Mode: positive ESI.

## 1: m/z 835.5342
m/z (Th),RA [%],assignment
575.5053,100,C37H67O4+
576.5051,31,
263.2350,7,
577.5165,7,C37H69O4+
184.0742,6,
A weak lead: PI 34:2, C43H79O13P, [M+H]+. (p = 0.57). It comes off at 9.1 min.

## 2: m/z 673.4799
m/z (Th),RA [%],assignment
575.5016,100,C37H67O4+ loss of H3PO4
576.5033,47,
227.1255,34,
313.2748,27,C19H37O3+
483.3723,18,
573.4860,16,C37H65O4+ loss of H5O4P
397.2231,16,
155.0115,11,
239.2363,10,C16H31O+
171.1033,10,
415.2329,9,
95.0870,8,
137.1339,8,
671.4597,8,
337.2737,8,C21H37O3+
181.0825,7,
416.2384,7,
671.4221,6,
263.2390,6,
577.5055,6,
265.1011,6,
484.3693,6,
261.2320,6,
123.0407,5,
671.3757,5,
C37H70O8P+; most likely C37H69O8P as [M+H]+. No structure assigned. Likely class: Glycerophospholipids. This scan alone may not settle the call. (p = 0.92). It comes off at 9.6 min.

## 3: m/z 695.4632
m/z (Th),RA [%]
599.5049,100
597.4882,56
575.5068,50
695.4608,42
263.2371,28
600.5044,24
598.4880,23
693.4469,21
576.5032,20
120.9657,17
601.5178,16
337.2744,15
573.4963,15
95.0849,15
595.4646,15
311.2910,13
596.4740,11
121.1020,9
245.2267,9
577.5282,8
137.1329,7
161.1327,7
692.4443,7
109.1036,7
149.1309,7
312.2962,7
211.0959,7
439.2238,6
Fragments with one fitting formula: 161.1327 C12H17+, 137.1329 C10H17+, 95.0849 C7H11+. It comes off at 9.6 min.

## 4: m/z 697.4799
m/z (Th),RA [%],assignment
599.5028,100,C39H67O4+ loss of H3PO4
597.4862,61,C39H65O4+ loss of H5O4P
600.5048,53,
695.4598,38,
575.5057,31,C37H67O4+ loss of C2H3O4P
601.5129,29,
337.2745,26,C21H37O3+
263.2360,24,C18H31O+
598.4865,22,
576.5081,16,
123.1168,15,C9H15+
95.0857,11,C7H11+
81.0702,9,C6H9+
121.1002,8,C9H13+
155.0117,8,
109.1033,7,
120.9666,7,
135.1178,7,C10H15+
149.1323,6,C11H17+
245.2321,6,
175.1522,6,
602.5191,6,
107.0886,6,
111.1153,6,
93.0714,5,
184.8879,5,
694.4592,5,
311.2941,5,C20H39O2+
C39H70O8P+; most likely C39H69O8P as [M+H]+. No structure assigned. (p = 0.88). It comes off at 9.7 min.

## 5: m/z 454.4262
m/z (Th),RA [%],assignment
270.3149,100,C18H40N+ loss of C10H16O3
138.1274,82,C9H16N+
166.1219,69,C10H16NO+
184.1332,43,C10H18NO2+
268.2998,35,C18H38N+ loss of C10H18O3
408.4199,31,C27H54NO+ loss of CH2O2
436.4180,20,
271.3200,15,
409.4233,14,
139.1326,8,
121.1027,8,
167.1235,7,
437.4207,7,
185.1387,5,
184.8890,5,
85.1012,5,C6H13+
139.1162,4,
181.0849,4,
107.0855,4,
95.0853,4,
96.0812,3,
149.0954,3,
272.3217,3,
Tentatively 10-(octadecylamino)-10-oxodecanoic acid, CCCCCCCCCCCCCCCCCCNC(=O)CCCCCCCCC(=O)O or a related isomer (C28H55NO3, [M+H]+). (p = 0.69). It comes off at 9.7 min.
Ranked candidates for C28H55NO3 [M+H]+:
  0.69 10-(octadecylamino)-10-oxodecanoic acid, CCCCCCCCCCCCCCCCCCNC(=O)CCCCCCCCC(=O)O
  0.31 something else

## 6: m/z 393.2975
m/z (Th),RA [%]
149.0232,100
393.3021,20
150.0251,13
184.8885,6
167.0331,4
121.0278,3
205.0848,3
C22H42NaO4+; most likely C22H42O4 as [M+Na]+. No structure assigned. It comes off at 9.8 min.

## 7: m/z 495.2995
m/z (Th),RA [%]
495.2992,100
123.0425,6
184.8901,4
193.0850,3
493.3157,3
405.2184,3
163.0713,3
Composition C29H45NaO3P+; not identified further. This ion alone may not settle the call. It comes off at 9.8 min.

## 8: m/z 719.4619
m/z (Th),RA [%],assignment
621.4847,100,C39H66NaO4+ loss of H3PO4
599.5027,69,C37H68NaO4+ loss of C2HO4P
719.4609,58,C39H69NaO8P+ precursor
622.4905,37,
600.5092,33,
717.4443,28,
120.9669,22,
623.4965,18,
263.2354,15,C16H32NaO+
461.2098,13,
123.1175,12,C9H15+
601.5101,12,
439.2252,12,C23H36O6P+
109.1010,11,C8H13+
624.5109,8,
437.2090,7,C23H34O6P+
306.2735,6,
457.2361,6,C23H38O7P+
619.4726,6,
121.1033,5,
716.4287,5,
717.5173,5,
137.1313,5,
161.1314,5,
95.0794,5,
575.5040,5,C37H67O4+ loss of C2H2NaO4P
438.2046,4,
602.5145,4,
A weak lead: PA 36:4, C39H69O8P, [M+Na]+. (p = 0.53). It comes off at 10.0 min.

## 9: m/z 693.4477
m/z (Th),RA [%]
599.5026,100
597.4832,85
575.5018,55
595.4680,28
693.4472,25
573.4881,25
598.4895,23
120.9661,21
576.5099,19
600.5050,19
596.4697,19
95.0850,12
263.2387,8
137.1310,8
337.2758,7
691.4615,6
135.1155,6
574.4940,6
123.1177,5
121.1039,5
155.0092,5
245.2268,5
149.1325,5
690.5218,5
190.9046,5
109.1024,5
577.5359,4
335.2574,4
Composition C37H67NaO8P+; not identified further. This ion alone may not settle the call. Much of the strong signal is not assigned to this ion. It comes off at 10.0 min.

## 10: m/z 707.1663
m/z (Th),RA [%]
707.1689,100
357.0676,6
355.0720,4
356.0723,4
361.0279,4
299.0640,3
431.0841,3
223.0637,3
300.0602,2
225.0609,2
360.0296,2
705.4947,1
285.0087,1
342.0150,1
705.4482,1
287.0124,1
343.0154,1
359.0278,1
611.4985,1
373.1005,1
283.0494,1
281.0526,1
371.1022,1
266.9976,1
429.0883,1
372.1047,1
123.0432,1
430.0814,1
Tentative formulas, best first: C22H36N4O20P+ 0.17. It comes off at 10.1 min.

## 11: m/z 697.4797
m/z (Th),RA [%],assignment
599.5037,100,C39H67O4+ loss of H3PO4
597.4871,60,C39H65O4+ loss of H5O4P
575.5082,44,
600.5040,40,
598.4913,23,
601.5156,23,
695.4584,23,
120.9658,19,
263.2372,15,C18H31O+
576.5085,14,C37H68O4+•
574.4919,13,
337.2733,12,C21H37O3+
190.9028,10,
135.1145,9,
694.4547,8,
245.2271,8,C18H29+
81.0721,7,
123.1161,7,C9H15+
163.1488,7,C12H19+
311.2883,7,
596.4753,6,
602.5193,6,
149.1307,6,
338.2760,6,
111.1184,6,
109.1012,6,C8H13+
121.1016,6,C9H13+
137.1345,5,
C39H70O8P+; most likely C39H69O8P as [M+H]+. No structure assigned. This scan alone may not settle the call. (p = 0.91). It comes off at 10.2 min.

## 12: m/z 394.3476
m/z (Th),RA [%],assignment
394.3473,100,C28H44N+ precursor
323.2612,7,C23H33N+•
80.9498,6,
134.0964,5,C9H12N+
281.1065,4,
Tentatively DODPA, CC(C)(C)CC(C)(C)c1ccc(Nc2ccc(C(C)(C)CC(C)(C)C)cc2)cc1 or a related isomer (C28H43N, [M+H]+). (p = 0.64). It comes off at 10.5 min.
Ranked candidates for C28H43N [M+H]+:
  0.40 DODPA, CC(C)(C)CC(C)(C)c1ccc(Nc2ccc(C(C)(C)CC(C)(C)C)cc2)cc1
  0.60 something else

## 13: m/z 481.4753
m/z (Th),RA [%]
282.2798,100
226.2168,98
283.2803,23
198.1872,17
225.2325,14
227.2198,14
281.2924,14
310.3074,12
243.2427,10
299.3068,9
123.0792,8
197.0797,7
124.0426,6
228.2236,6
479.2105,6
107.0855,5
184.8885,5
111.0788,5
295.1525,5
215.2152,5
Fragments with one fitting formula: 107.0855 C8H11+. Tentative formulas, best first: C30H61N2O2+ 0.17. It comes off at 10.5 min.

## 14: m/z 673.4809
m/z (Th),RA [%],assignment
575.5014,100,C37H67O4+ loss of H3PO4
576.5016,35,
573.4918,25,
669.9663,23,
670.4644,17,
239.2380,14,C16H31O+
155.0117,13,
81.0697,12,C6H9+
574.4956,10,
95.0863,10,C7H11+
313.2754,10,
337.2788,8,
133.0995,8,
263.2361,8,C18H31O+
670.9751,8,
137.1350,7,
261.2245,7,
109.1001,7,
671.4230,6,
264.2389,6,
283.1184,6,
577.5078,6,
221.2230,5,
671.5682,5,
335.2596,5,C21H35O3+
149.1343,5,
339.1406,5,
611.4803,5,C36H68O5P+ loss of CH2O3
Probably PA 34:2, C37H69O8P, as [M+H]+. This ion alone may not settle the call. (p = 0.78). It comes off at 10.6 min.

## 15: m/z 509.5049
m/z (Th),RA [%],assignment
254.2485,100,C16H32NO+
282.2808,85,
283.2835,25,
226.2171,23,C14H28NO+
255.2516,19,
253.2642,17,C16H33N2+
281.2969,16,
271.2749,15,C16H35N2O+
507.3312,12,
299.3051,11,C18H39N2O+
310.3153,10,
311.3186,6,
509.5078,4,C32H65N2O2+ precursor
272.2775,4,
181.0823,4,
123.0432,3,
225.2293,3,
123.0804,3,
243.2441,3,
309.3237,3,
327.3414,3,
267.1223,2,
179.0651,2,
300.3128,2,
C32H65N2O2+; most likely C32H64N2O2 as [M+H]+. No structure assigned. This scan alone may not settle the call. (p = 0.86). It comes off at 11.2 min.

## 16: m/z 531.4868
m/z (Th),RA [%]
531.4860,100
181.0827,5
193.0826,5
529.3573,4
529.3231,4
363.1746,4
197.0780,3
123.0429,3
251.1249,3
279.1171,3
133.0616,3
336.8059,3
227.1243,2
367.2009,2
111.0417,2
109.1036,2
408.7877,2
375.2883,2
Composition C32H64N2NaO2+; not identified further. This ion alone may not settle the call. It comes off at 11.2 min.

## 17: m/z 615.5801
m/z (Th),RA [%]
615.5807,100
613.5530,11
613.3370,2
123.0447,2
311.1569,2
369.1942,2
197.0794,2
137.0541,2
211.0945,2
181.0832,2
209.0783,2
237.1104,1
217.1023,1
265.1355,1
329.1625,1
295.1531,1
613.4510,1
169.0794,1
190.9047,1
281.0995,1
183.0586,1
Best ion formula, uncertain: C38H76N2NaO2+. This ion alone may not settle the call. It comes off at 11.7 min.

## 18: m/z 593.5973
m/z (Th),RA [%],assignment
310.3105,100,C20H40NO+
327.3382,34,C20H43N2O+
309.3276,30,C20H41N2+
311.3133,26,
328.3394,9,
593.5894,6,
591.4183,5,
137.0571,5,
591.3571,5,
590.4039,4,
295.1161,4,
349.1597,4,
251.1205,3,
295.1537,3,
123.0396,3,
267.1166,3,
181.0839,3,
239.0931,3,
237.1117,3,
312.3185,3,
225.0735,3,
291.1189,3,
223.0908,3,
221.1162,3,
336.1508,3,
282.2831,2,
338.3408,2,
313.1624,2,
Tentatively CCCCCCCCCCCCCCCCCC(=O)NCCNC(=O)CCCCCCCCCCCCCCCCC or a related isomer (C38H76N2O2, [M+H]+). This scan alone may not settle the call. (p = 0.60). It comes off at 11.8 min.
Ranked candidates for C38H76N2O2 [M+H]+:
  0.60 CCCCCCCCCCCCCCCCCC(=O)NCCNC(=O)CCCCCCCCCCCCCCCCC
  0.03 N-(2-aminoethyl)-N-octadecanoyloctadecanamide, CCCCCCCCCCCCCCCCCC(=O)N(CCN)C(=O)CCCCCCCCCCCCCCCCC
  0.03 CC(C)CCCCCCCCCCCCCCC(=O)NCCNC(=O)CCCCCCCCCCCCCCC(C)C
  0.34 something else

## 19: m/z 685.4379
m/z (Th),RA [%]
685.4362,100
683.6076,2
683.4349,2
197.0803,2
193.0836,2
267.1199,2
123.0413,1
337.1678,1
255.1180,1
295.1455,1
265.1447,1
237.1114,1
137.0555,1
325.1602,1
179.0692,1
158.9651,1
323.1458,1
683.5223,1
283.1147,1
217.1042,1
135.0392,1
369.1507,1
Best ion formula, uncertain: C42H63NaO4P+. This ion alone may not settle the call. It comes off at 11.8 min.

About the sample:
Source given for the study: food metagenome
Mass spectrometer: maXis
Preparation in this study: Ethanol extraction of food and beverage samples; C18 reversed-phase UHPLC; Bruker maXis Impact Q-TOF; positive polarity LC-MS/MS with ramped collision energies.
Material: food and beverage
Extract: ethanol
Method: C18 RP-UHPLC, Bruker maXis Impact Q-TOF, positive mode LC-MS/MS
Dataset: Global Foodomics dataset 3500
Repository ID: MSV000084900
